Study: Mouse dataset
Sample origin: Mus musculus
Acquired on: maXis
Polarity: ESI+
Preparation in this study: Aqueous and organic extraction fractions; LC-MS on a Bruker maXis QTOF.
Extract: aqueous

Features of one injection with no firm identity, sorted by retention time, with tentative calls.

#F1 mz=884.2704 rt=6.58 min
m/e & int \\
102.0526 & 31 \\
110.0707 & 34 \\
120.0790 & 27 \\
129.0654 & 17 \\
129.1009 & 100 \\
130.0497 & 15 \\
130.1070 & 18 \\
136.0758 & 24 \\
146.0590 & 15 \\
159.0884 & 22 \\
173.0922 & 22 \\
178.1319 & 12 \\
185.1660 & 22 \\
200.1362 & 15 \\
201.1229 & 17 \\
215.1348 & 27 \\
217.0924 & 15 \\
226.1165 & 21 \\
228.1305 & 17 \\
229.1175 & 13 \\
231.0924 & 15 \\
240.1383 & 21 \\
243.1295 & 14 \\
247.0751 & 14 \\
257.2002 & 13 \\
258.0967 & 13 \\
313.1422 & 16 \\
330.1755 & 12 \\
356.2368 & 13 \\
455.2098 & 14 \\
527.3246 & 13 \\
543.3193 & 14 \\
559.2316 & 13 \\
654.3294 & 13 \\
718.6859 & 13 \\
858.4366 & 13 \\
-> Small ions: 136.0758 C8H10NO+, 130.0497 C5H8NO3+.

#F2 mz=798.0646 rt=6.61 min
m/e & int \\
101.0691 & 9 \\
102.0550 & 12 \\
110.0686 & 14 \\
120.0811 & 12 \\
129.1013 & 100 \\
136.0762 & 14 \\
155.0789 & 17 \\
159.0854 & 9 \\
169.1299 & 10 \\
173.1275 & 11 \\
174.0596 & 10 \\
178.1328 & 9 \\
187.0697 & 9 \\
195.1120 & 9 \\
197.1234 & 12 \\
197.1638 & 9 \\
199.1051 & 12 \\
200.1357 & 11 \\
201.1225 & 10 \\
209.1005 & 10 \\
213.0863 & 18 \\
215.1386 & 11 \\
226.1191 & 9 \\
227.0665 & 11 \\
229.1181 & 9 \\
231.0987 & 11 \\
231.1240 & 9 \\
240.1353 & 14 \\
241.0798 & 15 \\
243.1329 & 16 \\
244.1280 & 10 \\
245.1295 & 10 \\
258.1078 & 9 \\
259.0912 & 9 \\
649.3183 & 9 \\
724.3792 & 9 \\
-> Small ions: 136.0762 C8H10NO+, 120.0811 C8H10N+, 102.0550 C4H8NO2+.

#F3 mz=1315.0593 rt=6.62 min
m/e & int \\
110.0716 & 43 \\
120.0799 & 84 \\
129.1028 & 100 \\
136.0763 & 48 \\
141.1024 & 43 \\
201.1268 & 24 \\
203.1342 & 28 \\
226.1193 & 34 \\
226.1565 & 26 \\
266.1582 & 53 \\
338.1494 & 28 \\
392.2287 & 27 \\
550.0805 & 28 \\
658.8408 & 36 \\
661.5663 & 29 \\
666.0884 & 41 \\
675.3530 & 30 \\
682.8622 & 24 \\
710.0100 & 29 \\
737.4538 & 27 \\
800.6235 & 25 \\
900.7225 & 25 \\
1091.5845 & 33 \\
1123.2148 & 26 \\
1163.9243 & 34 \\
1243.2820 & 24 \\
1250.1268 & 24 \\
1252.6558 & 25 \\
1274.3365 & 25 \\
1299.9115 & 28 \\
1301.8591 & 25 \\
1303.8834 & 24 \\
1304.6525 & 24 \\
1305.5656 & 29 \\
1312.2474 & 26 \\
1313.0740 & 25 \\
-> Small ions: 141.1024 C7H13N2O+, 136.0763 C8H10NO+, 129.1028 C6H13N2O+.

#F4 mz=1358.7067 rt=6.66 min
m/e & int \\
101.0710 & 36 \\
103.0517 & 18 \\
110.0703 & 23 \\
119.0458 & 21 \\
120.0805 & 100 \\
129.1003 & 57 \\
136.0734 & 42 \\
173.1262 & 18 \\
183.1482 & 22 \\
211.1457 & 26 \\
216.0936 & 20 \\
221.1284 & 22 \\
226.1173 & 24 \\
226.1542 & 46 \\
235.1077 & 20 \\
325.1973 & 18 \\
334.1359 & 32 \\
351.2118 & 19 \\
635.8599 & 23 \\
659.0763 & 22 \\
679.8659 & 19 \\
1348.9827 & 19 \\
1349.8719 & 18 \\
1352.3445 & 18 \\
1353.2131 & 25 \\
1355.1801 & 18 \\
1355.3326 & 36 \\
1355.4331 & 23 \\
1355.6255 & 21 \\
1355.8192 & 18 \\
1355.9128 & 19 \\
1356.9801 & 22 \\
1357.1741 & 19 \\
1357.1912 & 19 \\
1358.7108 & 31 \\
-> Small ions: 120.0805 C8H10N+, 101.0710 C4H9N2O+.

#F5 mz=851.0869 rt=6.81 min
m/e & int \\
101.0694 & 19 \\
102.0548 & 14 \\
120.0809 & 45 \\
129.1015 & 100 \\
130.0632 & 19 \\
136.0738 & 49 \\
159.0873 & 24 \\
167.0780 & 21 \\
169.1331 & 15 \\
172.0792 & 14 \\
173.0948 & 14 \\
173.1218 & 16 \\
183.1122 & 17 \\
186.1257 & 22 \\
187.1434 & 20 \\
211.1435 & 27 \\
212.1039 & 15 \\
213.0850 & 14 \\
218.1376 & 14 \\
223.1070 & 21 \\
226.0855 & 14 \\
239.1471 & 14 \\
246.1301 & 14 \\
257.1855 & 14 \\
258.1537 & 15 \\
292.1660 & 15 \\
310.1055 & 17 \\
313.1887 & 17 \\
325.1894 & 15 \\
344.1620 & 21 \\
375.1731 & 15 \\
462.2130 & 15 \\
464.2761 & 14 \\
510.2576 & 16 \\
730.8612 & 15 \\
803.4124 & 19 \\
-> Small ions: 120.0809 C8H10N+, 102.0548 C4H8NO2+, 101.0694 C4H9N2O+.

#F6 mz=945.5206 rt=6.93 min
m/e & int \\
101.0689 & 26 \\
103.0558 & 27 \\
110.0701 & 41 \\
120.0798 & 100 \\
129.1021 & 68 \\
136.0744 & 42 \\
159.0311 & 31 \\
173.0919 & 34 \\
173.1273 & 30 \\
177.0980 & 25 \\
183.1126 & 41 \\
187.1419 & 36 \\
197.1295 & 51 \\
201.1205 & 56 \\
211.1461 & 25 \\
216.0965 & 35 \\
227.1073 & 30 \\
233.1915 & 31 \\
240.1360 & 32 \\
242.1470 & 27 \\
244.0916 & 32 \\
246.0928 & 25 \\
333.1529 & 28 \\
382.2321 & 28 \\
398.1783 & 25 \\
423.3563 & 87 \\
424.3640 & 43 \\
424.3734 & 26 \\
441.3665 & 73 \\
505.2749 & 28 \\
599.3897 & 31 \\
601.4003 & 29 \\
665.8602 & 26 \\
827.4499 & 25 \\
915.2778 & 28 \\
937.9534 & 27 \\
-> No annotation.

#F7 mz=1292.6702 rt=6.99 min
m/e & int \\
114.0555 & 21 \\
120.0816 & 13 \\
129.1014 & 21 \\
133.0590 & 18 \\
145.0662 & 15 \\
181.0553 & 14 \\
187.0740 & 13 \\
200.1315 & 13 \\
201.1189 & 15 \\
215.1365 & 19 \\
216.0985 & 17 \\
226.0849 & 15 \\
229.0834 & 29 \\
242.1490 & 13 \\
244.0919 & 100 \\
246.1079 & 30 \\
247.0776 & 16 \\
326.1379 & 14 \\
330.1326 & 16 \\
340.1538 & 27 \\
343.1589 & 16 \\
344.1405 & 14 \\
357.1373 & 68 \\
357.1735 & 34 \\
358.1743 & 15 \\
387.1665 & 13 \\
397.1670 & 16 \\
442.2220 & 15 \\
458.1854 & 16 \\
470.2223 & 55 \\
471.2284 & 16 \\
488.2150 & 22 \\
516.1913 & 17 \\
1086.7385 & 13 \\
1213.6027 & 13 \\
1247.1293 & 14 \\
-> Small ions: 120.0816 C8H10N+, 114.0555 C5H8NO2+.

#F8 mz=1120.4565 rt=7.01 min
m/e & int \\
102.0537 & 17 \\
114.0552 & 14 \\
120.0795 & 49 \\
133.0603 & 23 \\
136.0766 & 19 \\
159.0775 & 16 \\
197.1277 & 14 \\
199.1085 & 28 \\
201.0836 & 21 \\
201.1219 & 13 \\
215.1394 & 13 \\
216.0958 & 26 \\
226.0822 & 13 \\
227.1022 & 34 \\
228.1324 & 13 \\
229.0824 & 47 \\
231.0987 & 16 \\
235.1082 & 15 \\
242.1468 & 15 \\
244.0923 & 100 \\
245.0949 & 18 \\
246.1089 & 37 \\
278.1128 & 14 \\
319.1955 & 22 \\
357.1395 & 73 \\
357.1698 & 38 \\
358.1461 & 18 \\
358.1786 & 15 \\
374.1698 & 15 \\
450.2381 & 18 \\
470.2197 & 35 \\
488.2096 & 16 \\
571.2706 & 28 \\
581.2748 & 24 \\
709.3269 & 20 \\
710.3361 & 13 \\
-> Small ions: 114.0552 C5H8NO2+, 102.0537 C4H8NO2+.

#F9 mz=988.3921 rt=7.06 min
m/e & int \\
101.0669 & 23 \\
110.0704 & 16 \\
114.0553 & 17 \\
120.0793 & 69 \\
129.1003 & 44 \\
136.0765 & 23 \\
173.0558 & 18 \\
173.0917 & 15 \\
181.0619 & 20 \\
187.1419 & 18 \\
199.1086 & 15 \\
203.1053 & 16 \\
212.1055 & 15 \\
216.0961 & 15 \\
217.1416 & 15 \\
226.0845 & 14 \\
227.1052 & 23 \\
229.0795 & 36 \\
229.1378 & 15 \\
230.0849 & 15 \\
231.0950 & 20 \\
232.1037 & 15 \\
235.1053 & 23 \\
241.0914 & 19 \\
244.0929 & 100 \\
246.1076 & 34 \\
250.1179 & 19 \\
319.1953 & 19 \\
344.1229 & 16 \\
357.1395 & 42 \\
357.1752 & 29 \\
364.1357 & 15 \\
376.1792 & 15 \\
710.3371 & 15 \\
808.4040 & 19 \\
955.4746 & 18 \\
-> Small ions: 136.0765 C8H10NO+, 114.0553 C5H8NO2+.

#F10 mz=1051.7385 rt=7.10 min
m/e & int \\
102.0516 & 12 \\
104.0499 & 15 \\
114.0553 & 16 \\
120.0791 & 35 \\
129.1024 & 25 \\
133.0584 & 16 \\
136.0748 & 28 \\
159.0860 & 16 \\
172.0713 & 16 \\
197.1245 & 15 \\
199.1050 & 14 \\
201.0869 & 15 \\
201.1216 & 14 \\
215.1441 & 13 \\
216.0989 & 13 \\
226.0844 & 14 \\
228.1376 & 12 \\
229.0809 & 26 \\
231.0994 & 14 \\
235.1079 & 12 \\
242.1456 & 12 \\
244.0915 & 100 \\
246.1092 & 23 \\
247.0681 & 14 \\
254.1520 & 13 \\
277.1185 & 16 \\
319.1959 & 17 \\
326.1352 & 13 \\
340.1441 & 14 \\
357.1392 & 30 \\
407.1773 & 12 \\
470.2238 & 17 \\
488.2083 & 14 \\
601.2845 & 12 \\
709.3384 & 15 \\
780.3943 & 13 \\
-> Small ions: 114.0553 C5H8NO2+, 104.0499 C7H6N+.

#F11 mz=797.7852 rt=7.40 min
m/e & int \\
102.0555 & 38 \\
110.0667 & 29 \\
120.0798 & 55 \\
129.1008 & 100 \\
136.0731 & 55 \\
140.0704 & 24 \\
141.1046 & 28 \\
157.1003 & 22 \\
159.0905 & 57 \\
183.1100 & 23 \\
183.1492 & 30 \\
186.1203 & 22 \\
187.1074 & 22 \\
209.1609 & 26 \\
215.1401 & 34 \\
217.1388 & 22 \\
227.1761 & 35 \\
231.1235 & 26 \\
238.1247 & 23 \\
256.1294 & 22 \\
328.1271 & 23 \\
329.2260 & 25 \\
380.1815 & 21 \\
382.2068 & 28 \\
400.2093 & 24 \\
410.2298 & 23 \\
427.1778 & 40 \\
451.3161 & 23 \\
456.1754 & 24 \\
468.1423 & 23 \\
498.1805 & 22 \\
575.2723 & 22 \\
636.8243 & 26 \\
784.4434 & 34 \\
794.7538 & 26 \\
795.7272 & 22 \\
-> Small ions: 157.1003 C12H13+, 102.0555 C4H8NO2+.

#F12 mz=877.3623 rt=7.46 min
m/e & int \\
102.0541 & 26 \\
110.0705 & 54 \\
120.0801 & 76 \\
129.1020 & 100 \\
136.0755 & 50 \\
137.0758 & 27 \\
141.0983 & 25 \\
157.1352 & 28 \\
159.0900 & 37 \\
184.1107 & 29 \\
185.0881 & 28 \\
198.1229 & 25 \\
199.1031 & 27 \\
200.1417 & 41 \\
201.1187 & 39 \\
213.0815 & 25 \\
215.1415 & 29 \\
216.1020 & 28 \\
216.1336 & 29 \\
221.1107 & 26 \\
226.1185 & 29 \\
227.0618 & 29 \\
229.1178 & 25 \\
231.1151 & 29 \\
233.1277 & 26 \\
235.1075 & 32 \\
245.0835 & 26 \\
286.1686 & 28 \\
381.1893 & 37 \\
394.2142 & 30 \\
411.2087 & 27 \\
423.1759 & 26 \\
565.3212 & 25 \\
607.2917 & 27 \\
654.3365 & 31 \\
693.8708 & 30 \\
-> Small ions: 120.0801 C8H10N+, 102.0541 C4H8NO2+.

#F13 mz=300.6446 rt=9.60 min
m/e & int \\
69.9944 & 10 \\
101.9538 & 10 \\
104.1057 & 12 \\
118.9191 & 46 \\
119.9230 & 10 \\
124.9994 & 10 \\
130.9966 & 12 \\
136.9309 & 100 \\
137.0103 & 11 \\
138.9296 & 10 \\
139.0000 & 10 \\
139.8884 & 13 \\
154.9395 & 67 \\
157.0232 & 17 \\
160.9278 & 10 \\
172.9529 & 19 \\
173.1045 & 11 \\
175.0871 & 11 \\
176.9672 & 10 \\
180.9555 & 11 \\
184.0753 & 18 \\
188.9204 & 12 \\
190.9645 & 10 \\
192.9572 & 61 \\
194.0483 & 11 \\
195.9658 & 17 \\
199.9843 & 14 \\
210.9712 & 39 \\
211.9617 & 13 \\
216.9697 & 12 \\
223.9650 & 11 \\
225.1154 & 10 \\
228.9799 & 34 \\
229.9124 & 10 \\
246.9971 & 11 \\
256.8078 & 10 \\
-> Likely inorganic or metal-containing ion. This scan alone may not settle the call.

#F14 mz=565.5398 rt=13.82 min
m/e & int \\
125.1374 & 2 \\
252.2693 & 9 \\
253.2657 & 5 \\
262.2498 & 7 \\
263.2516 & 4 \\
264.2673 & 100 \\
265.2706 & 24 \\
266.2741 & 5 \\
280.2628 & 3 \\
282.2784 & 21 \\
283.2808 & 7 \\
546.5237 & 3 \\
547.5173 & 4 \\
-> A weak lead: Cer 36:2;O2, C36H69NO3, [M+H]+. The selected precursor is its M+1 isotope peak.
